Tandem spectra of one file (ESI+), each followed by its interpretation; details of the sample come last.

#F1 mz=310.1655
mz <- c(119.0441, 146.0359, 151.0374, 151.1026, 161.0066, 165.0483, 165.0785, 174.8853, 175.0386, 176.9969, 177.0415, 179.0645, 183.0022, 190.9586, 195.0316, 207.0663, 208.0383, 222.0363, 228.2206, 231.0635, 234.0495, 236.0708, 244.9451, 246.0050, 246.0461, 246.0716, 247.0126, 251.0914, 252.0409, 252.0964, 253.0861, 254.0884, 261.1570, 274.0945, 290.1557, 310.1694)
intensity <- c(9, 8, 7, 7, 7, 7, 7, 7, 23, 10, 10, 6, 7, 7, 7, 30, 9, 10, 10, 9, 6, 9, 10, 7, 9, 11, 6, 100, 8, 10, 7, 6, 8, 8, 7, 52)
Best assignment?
Mass differences fit C3H9N to 251.0914. Candidate ion formulas, none certain: C16H24NO5+ (38% of fragment height). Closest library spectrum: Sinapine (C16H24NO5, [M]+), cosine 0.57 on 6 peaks; too weak to name it. RT 135 s.

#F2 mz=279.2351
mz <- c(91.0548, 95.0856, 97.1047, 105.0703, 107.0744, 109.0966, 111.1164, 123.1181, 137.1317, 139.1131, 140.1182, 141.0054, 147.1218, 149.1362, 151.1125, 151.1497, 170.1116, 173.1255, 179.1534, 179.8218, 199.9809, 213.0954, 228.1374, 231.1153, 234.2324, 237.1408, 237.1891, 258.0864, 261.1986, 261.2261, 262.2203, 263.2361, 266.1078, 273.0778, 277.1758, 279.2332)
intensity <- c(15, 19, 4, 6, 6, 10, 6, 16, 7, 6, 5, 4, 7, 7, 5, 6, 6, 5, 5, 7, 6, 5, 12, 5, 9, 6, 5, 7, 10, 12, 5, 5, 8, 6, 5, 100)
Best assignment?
Mass differences fit C3H6 to 237.1891. Low-mass fragments fit 139.1131 C9H15O+, 123.1181 C9H15+. RT 309 s.

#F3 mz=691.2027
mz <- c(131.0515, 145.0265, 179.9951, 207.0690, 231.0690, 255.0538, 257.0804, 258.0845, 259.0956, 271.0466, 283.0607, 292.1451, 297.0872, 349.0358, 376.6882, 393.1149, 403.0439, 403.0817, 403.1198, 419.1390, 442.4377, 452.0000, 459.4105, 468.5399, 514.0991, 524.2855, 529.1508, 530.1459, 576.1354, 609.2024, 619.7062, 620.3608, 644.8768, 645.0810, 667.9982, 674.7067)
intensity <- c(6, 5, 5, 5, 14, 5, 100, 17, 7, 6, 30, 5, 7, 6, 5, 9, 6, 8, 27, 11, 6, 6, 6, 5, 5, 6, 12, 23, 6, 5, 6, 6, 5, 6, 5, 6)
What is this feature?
Ion formula probably C36H35O14+. RT 207 s.
Annotated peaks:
257.0804: C15H13O4+
259.0956: C15H15O4+
271.0466: C11H11O8+
283.0607: C16H11O5+
393.1149: C26H17O4+
403.0817: C23H15O7+
403.1198: C24H19O6+
529.1508: C30H25O9+

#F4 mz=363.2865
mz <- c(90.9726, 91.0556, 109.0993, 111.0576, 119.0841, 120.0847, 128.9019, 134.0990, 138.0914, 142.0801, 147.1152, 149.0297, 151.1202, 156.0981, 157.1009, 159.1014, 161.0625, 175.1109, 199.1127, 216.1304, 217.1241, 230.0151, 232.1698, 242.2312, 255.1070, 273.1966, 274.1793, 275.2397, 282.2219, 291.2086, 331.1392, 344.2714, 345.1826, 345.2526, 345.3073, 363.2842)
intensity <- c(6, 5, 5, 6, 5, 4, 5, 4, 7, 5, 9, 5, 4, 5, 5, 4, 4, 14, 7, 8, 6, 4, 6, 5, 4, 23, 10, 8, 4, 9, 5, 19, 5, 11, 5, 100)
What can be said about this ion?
Low-mass fragments fit 157.1009 C12H13+. RT 198 s.

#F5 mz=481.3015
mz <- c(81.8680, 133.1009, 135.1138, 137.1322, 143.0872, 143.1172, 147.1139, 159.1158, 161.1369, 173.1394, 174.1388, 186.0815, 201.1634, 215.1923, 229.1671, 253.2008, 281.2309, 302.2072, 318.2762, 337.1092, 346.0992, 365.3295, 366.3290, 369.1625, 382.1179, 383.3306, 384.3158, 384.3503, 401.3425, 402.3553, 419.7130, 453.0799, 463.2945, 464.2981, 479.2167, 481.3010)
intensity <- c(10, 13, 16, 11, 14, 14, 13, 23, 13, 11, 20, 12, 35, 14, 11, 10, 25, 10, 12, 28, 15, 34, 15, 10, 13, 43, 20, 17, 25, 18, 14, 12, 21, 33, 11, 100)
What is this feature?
Mass differences fit SO3 to 401.3425. Low-mass fragments fit 137.1322 C10H17+, 133.1009 C10H13+. RT 278 s.

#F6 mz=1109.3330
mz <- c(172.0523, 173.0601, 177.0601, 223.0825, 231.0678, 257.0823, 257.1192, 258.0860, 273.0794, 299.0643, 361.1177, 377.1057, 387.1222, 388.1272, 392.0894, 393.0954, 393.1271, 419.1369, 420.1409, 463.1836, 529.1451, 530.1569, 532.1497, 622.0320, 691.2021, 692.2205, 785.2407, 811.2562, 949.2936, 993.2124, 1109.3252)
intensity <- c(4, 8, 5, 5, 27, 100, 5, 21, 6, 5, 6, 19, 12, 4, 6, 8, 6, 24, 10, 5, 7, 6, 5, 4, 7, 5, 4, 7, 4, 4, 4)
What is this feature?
Ion formula probably C50H61O28+. RT 209 s.
Annotated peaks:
173.0601: C11H9O2+
223.0825: C8H15O7+
257.0823: C15H13O4+
257.1192: C16H17O3+
377.1057: C15H21O11+
387.1222: C24H19O5+
393.0954: C22H17O7+
463.1836: C20H31O12+
691.2021: C36H35O14+
949.2936: C44H53O23+
993.2124: C43H45O27+
1109.3252: precursor

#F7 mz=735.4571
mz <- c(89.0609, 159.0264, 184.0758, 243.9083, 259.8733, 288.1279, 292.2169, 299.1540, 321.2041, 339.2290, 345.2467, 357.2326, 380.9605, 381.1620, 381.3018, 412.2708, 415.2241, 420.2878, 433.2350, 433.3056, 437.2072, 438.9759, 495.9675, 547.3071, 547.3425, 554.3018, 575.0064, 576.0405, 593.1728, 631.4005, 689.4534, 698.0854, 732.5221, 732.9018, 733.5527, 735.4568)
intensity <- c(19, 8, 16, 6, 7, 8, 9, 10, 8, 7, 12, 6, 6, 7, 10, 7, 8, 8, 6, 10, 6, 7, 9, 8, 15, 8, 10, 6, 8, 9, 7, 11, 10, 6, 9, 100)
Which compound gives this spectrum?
Mass differences fit CH2O2 to 689.4534. Low-mass fragments fit 89.0609 C4H9O2+. Possible markers: 89.0609 (polyethylene glycol unit). RT 379 s.

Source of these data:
Source: Homo sapiens
MS platform: impact
Study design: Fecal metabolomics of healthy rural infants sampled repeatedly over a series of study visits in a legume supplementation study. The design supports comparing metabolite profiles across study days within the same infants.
Sample: clinical group: healthy; method: C18 reverse phase, ESI positive, Maxis Impact HD; extract: ethanol-water (9:1); material: feces; time: day 12
Study: Malawi Legume Study
Repository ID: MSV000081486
